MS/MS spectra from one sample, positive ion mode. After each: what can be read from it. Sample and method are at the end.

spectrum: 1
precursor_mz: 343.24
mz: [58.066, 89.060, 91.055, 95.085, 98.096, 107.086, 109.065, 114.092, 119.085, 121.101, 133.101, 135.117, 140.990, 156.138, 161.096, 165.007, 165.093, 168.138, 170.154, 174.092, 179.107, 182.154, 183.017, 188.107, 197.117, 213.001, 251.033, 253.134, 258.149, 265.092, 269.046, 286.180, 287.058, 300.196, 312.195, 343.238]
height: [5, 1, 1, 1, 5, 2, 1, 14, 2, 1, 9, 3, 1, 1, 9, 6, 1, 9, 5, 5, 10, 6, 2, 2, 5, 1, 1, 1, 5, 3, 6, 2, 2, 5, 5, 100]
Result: Fragments with one fitting formula: 168.138 C10H18NO+, 119.085 C9H11+, 114.092 C6H12NO+, 109.065 C7H9O+, 107.086 C8H11+, 98.096 C6H12N+, 95.085 C7H11+, 91.055 C7H7+, 89.060 C4H9O2+, 58.066 C3H8N+. Elutes at 136 s.

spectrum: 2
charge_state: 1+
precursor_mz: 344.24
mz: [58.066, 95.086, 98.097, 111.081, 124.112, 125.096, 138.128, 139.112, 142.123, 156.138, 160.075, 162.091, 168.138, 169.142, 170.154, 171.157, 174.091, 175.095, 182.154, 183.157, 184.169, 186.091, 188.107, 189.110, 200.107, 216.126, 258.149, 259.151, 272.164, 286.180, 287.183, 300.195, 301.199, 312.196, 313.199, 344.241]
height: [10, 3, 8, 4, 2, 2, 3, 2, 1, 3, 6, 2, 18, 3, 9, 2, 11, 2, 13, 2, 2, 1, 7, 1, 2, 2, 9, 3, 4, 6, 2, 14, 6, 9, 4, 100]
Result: Fragments with one fitting formula: 142.123 C8H16NO+, 139.112 C9H15O+, 138.128 C9H16N+, 125.096 C8H13O+, 124.112 C8H14N+, 111.081 C7H11O+, 98.097 C6H12N+, 95.086 C7H11+, 58.066 C3H8N+. Elutes at 133 s.

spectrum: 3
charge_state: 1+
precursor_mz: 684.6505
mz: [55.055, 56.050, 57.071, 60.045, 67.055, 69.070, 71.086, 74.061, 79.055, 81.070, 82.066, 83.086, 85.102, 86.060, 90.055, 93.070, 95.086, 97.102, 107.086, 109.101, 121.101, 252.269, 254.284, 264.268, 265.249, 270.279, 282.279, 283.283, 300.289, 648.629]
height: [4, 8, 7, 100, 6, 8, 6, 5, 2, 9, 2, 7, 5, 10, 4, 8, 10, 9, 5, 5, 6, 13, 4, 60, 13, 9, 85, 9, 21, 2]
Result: Fragments with one fitting formula: 109.101 C8H13+, 97.102 C7H13+, 95.086 C7H11+, 93.070 C7H9+, 86.060 C4H8NO+, 85.102 C6H13+, 83.086 C6H11+, 81.070 C6H9+, 71.086 C5H11+, 69.070 C5H9+, 67.055 C5H7+, 60.045 C2H6NO+, 57.071 C4H9+, 56.050 C3H6N+. Elutes at 49 s.

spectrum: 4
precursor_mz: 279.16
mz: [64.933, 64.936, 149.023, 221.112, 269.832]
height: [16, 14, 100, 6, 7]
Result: Not annotated. Elutes at 47 s.

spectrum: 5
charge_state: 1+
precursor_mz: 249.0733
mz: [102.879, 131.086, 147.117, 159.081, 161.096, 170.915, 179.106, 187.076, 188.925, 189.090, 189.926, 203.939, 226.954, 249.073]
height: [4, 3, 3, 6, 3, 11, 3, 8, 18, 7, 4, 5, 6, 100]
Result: Unknown. Elutes at 98 s.

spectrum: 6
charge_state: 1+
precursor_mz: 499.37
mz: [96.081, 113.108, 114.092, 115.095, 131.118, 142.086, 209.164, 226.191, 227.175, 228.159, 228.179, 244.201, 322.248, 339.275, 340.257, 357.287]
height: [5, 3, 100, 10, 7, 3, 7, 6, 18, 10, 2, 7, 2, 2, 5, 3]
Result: Fragments with one fitting formula: 131.118 C6H15N2O+, 114.092 C6H12NO+. Elutes at 108 s.

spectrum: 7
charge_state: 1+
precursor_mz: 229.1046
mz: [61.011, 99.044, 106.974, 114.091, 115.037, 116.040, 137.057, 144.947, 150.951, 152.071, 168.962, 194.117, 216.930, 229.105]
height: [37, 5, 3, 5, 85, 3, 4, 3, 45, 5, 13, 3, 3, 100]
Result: Not annotated. Elutes at 66 s.

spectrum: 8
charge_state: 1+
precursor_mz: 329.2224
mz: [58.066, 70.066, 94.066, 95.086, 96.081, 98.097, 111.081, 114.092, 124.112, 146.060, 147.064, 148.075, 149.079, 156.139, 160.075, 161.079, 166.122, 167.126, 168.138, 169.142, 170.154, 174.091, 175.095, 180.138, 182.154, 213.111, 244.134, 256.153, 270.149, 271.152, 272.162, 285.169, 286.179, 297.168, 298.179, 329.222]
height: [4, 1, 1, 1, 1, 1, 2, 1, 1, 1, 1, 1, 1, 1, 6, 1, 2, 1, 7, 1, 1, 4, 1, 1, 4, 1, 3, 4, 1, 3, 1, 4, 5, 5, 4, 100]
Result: Fragments with one fitting formula: 168.138 C10H18NO+, 156.139 C9H18NO+, 124.112 C8H14N+, 114.092 C6H12NO+, 111.081 C7H11O+, 98.097 C6H12N+, 96.081 C6H10N+, 95.086 C7H11+, 94.066 C6H8N+, 70.066 C4H8N+, 58.066 C3H8N+. Elutes at 92 s.

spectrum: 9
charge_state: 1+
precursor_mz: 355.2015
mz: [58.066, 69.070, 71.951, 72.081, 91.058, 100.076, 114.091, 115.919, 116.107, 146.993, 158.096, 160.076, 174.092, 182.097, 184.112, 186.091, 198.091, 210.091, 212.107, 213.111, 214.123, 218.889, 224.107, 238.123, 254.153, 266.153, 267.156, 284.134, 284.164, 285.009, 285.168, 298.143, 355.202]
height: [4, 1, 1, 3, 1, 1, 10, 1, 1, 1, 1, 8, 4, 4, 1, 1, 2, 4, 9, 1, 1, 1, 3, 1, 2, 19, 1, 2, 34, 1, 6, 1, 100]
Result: Fragments with one fitting formula: 114.091 C6H12NO+, 72.081 C4H10N+, 58.066 C3H8N+. Elutes at 129 s.

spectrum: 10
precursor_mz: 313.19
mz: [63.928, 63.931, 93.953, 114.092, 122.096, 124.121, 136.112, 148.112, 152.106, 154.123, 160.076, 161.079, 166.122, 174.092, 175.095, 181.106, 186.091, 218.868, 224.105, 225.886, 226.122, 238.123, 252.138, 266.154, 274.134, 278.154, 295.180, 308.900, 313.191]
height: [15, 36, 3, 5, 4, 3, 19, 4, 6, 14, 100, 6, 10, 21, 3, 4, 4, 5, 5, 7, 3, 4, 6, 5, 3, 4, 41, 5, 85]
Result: Fragments with one fitting formula: 154.123 C9H16NO+, 136.112 C9H14N+. Elutes at 100 s.

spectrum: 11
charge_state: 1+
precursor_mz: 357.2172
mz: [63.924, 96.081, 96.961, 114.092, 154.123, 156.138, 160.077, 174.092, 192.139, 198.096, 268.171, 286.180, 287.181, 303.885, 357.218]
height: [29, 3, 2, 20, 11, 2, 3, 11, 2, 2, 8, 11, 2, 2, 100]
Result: Fragments with one fitting formula: 156.138 C9H18NO+, 114.092 C6H12NO+, 96.081 C6H10N+. Elutes at 133 s.

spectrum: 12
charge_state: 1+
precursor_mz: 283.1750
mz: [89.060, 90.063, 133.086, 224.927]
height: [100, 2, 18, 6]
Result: Fragments with one fitting formula: 89.060 C4H9O2+. Elutes at 78 s.

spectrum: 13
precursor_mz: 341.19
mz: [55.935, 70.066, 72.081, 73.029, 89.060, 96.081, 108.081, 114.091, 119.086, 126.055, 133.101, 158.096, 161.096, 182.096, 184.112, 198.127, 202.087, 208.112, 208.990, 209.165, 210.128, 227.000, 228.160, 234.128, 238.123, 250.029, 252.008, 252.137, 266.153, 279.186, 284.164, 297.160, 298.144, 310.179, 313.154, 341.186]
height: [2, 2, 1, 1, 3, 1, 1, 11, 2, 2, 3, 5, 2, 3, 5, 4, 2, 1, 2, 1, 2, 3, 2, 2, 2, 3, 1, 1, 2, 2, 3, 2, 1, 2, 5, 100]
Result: Fragments with one fitting formula: 126.055 C6H8NO2+, 119.086 C9H11+, 114.091 C6H12NO+, 108.081 C7H10N+, 96.081 C6H10N+, 89.060 C4H9O2+, 73.029 C3H5O2+, 72.081 C4H10N+, 70.066 C4H8N+. Elutes at 135 s.

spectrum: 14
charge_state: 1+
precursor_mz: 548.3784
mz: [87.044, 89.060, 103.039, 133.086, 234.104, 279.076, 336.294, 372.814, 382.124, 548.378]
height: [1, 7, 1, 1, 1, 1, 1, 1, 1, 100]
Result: Fragments with one fitting formula: 103.039 C4H7O3+, 89.060 C4H9O2+, 87.044 C4H7O2+. Elutes at 120 s.

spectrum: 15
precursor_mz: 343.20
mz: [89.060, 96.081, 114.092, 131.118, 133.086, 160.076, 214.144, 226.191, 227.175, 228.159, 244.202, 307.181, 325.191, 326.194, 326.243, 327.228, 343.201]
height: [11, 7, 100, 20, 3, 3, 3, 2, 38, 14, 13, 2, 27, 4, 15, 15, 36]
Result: Fragments with one fitting formula: 131.118 C6H15N2O+, 114.092 C6H12NO+, 96.081 C6H10N+, 89.060 C4H9O2+. Elutes at 84 s.

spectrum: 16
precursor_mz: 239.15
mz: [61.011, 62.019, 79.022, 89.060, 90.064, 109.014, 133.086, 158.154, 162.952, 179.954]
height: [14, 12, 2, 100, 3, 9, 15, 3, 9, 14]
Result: Fragments with one fitting formula: 89.060 C4H9O2+. Elutes at 67 s.

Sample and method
Species: Euphorbiaceae
Acquired on: Q-Exactive Plus
Preparation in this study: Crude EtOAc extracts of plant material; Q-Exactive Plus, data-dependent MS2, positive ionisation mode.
Method: Q-Exactive Plus, ddMS2, positive mode
Extract: ethyl acetate
Setting: New Caledonia
Material: plant crude extract
Study: New Caledonian Euphorbiaceae part1
